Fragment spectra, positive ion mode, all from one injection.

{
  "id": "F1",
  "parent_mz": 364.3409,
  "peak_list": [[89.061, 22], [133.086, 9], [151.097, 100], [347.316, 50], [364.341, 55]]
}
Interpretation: [M+NH4]+ of C20H42O4; probably 2-[2-(2-tetradecoxyethoxy)ethoxy]ethanol, CCCCCCCCCCCCCCOCCOCCOCCO or a near isomer. Class: Organooxygen compounds. Eluted at 2.7 min.
Possible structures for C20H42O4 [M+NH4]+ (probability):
2-[2-(2-tetradecoxyethoxy)ethoxy]ethanol, CCCCCCCCCCCCCCOCCOCCOCCO 72%
none of these 28%
Fragment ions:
151.097 = C6H15O4+
347.316 = C20H43O4+
364.341 = C20H46NO4+ precursor

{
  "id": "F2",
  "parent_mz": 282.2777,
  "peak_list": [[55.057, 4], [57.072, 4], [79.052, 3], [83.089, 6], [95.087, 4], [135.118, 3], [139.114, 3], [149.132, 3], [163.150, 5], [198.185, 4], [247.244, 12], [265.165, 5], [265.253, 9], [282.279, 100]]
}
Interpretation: Likely the lipid FA 18:1 amide (C18H35NO, [M+H]+). Eluted at 2.7 min.

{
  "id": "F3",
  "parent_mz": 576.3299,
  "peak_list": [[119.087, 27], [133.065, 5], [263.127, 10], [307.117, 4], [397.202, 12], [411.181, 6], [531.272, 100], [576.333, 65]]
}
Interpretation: Formula candidates: C35H46NO6+ 0.15. Neutral losses: C2H7N to 531.272. Fragments with one fitting formula: 119.087 C9H11+. Eluted at 2.8 min.

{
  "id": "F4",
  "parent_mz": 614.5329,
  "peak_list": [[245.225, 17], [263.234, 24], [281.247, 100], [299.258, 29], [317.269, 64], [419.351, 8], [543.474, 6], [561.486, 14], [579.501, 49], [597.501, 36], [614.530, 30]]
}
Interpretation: C36H72NO6+; most likely C36H68O6 as [M+NH4]+. No structure assigned. Eluted at 2.8 min.
Fragment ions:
245.225 = C18H29+
281.247 = C18H33O2+
299.258 = C18H35O3+
317.269 = C18H37O4+
561.486 = C36H65O4+
579.501 = C36H67O5+
614.530 = C36H72NO6+ precursor

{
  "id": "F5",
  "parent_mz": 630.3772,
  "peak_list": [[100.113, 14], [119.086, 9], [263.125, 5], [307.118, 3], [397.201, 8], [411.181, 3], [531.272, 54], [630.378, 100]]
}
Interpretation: Fragments with one fitting formula: 119.086 C9H11+, 100.113 C6H14N+. Eluted at 2.8 min.

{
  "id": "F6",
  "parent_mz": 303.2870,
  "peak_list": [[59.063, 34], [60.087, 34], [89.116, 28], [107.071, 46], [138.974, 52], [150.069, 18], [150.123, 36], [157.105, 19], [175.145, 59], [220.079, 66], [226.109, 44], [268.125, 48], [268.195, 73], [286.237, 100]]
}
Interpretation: Best ion formula, uncertain: C18H39O3+. This ion alone may not settle the call. Eluted at 2.8 min.

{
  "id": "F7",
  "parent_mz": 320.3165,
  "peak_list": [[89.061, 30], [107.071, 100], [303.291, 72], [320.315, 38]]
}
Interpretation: [M+NH4]+ of C18H38O3; a weak lead is 2-(2-tetradecoxyethoxy)ethanol, CCCCCCCCCCCCCCOCCOCCO or something close to it. Eluted at 2.8 min.
Possible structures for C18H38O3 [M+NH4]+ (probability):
2-(2-tetradecoxyethoxy)ethanol, CCCCCCCCCCCCCCOCCOCCO 62%
none of these 38%
Fragment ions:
107.071 = C4H11O3+
303.291 = C18H39O3+
320.315 = C18H42NO3+ precursor

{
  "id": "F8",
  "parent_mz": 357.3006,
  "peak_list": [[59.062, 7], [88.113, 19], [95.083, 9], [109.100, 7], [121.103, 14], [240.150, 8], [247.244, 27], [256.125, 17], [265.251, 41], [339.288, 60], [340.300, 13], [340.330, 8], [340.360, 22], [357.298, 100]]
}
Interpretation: C21H41O4+; most likely C21H40O4 as [M+H]+. No structure assigned. Eluted at 2.8 min.

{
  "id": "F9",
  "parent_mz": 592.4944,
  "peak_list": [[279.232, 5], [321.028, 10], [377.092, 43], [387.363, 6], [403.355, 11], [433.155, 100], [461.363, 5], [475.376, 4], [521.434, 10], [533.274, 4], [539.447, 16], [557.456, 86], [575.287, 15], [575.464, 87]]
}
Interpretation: C36H66NO5+; most likely C36H62O5 as [M+NH4]+. No structure assigned. Eluted at 2.8 min.
Fragment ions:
279.232 = C18H31O2+
387.363 = C27H47O+
403.355 = C27H47O2+
461.363 = C29H49O4+
475.376 = C30H51O4+
521.434 = C36H57O2+
539.447 = C36H59O3+
557.456 = C36H61O4+
575.464 = C36H63O5+

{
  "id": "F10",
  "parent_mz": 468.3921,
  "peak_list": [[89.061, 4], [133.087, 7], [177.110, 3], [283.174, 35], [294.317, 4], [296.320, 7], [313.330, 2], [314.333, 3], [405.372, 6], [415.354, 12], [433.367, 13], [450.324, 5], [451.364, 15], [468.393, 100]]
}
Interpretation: Neutral losses: NH3 to 451.364. Fragments with one fitting formula: 133.087 C6H13O3+. Possible markers: 133.087 (polyethylene glycol unit). Eluted at 2.8 min.

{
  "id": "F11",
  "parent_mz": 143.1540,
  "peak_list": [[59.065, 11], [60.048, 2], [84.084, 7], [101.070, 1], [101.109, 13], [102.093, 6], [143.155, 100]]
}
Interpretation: Best ion formula, uncertain: C8H19N2+. This ion alone may not settle the call. Eluted at 2.9 min.

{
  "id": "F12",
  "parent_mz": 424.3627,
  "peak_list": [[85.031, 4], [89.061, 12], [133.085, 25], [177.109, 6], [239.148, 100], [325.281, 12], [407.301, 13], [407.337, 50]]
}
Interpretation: Neutral losses: NH3 to 407.337. Fragments with one fitting formula: 89.061 C4H9O2+. Eluted at 2.9 min.

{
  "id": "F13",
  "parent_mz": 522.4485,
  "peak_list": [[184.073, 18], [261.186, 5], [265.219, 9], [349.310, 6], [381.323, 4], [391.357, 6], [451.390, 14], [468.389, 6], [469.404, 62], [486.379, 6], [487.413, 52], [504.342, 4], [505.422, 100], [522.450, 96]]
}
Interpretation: Best ion formula, uncertain: C32H60NO4+. This scan alone may not settle the call. Eluted at 2.9 min.
Fragment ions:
184.073 = C9H12O4+•
261.186 = C17H25O2+
349.310 = C23H41O2+
391.357 = C26H47O2+
469.404 = C32H53O2+
487.413 = C32H55O3+
505.422 = C32H57O4+
522.450 = C32H60NO4+ precursor

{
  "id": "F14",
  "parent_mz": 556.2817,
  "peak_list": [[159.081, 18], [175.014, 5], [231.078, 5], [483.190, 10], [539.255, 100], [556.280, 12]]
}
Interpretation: Formula candidates: C33H38N3O5+ 0.14. Neutral losses: NH3 to 539.255. Eluted at 2.9 min.

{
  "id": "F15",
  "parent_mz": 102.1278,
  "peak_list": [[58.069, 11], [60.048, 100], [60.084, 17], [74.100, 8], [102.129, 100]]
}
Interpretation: Best ion formula, uncertain: C6H16N+. Eluted at 2.9 min.

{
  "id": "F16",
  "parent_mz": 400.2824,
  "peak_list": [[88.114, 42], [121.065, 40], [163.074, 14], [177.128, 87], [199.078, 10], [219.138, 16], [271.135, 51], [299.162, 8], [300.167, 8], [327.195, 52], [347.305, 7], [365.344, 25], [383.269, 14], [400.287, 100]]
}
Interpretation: Formula candidates: C25H38NO3+ 0.30. Eluted at 2.9 min.

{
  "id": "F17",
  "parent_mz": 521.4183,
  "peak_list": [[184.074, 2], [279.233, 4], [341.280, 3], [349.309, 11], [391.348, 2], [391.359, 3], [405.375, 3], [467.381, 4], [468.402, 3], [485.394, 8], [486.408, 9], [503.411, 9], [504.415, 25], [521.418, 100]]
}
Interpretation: Best ion formula, uncertain: C32H57O5+. This scan alone may not settle the call. Eluted at 2.9 min.
Fragment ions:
279.233 = C18H31O2+
349.309 = C23H41O2+
391.359 = C26H47O2+
405.375 = C27H49O2+
486.408 = C32H54O3+•
503.411 = C32H55O4+
504.415 = C32H56O4+•
521.418 = C32H57O5+ precursor

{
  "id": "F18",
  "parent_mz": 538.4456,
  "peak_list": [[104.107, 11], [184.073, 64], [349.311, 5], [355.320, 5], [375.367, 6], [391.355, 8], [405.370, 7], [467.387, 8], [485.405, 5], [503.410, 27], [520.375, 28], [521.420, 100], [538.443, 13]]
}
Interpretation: Neutral losses: NH3 to 521.420, H2O + NH3 to 503.410. Fragments with one fitting formula: 104.107 C5H14NO+. Eluted at 2.9 min.

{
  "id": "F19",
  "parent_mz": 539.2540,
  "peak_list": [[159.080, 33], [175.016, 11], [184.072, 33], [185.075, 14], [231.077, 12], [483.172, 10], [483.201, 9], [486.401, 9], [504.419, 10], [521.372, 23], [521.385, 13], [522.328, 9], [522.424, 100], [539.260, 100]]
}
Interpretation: Unassigned. Eluted at 2.9 min.

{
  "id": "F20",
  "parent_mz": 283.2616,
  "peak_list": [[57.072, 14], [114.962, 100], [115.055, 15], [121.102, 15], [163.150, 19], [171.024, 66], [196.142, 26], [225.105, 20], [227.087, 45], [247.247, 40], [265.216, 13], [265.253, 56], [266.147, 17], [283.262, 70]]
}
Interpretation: The ion is C18H35O2+. This scan alone may not settle the call. Eluted at 3.0 min.

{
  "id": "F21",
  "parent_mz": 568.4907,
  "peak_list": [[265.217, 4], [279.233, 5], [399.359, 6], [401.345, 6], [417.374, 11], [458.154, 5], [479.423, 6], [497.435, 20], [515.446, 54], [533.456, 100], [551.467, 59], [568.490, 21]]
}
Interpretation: Best ion formula, uncertain: C34H66NO5+. Eluted at 3.0 min.
Fragment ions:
265.217 = C17H29O2+
279.233 = C18H31O2+
479.423 = C34H55O+
497.435 = C34H57O2+
515.446 = C34H59O3+
533.456 = C34H61O4+
551.467 = C34H63O5+
568.490 = C34H66NO5+ precursor

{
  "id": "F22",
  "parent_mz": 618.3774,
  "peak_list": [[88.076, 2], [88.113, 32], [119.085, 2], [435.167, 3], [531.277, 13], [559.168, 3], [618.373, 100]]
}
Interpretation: Fragments with one fitting formula: 119.085 C9H11+, 88.076 C4H10NO+. Eluted at 3.0 min.

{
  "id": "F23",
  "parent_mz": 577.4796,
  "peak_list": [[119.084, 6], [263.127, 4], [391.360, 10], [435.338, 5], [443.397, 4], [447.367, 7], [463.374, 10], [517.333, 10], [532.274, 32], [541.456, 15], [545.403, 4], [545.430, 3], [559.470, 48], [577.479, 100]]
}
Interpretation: Best ion formula, uncertain: C36H65O5+. This scan alone may not settle the call. Eluted at 3.0 min.

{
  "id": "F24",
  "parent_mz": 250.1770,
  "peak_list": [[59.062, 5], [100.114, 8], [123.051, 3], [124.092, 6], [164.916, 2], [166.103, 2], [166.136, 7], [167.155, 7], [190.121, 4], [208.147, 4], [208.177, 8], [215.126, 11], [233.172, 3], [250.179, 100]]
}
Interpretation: The ion is C13H25NNaO2+. This ion alone may not settle the call. Eluted at 3.0 min.

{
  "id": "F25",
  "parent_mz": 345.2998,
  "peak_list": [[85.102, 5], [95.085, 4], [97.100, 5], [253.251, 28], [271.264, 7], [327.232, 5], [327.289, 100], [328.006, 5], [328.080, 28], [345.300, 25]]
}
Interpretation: A weak lead: MG 17:0, C20H40O4, [M+H]+. Eluted at 3.1 min.
Fragment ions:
85.102 = C6H13+
95.085 = C7H11+
253.251 = C17H33O+
271.264 = C17H35O2+
327.289 = C20H39O3+
345.300 = C20H41O4+ precursor

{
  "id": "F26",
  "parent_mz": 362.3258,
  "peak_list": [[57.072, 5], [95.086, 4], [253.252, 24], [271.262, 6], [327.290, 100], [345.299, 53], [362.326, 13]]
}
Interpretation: Likely the lipid MG 17:0 (C20H40O4, [M+NH4]+). Eluted at 3.1 min.
Fragment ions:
95.086 = C7H11+
253.252 = C17H33O+
271.262 = C17H35O2+
327.290 = C20H39O3+
345.299 = C20H41O4+
362.326 = C20H44NO4+ precursor

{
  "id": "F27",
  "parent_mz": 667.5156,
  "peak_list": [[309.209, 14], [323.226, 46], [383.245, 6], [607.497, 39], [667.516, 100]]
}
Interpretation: Formula candidates: C38H72N2O5P+ 0.10. Neutral losses: C2H4O2 to 607.497. Eluted at 3.1 min.

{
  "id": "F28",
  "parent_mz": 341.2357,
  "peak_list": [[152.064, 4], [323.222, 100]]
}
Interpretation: Reads as calcium adduct ion (CaC18H37O3+). Eluted at 3.1 min.

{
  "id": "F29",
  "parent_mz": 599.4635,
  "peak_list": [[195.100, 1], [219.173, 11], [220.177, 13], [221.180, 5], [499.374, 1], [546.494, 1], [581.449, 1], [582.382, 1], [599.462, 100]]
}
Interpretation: Best ion formula, uncertain: C36H64NaO5+. This ion alone may not settle the call. Eluted at 3.1 min.

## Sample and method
Organism or sample type: Homo sapiens
Method: positive mode
Clinical group: Sudden Infant Death Syndrome
Material: postmortem serum
Project: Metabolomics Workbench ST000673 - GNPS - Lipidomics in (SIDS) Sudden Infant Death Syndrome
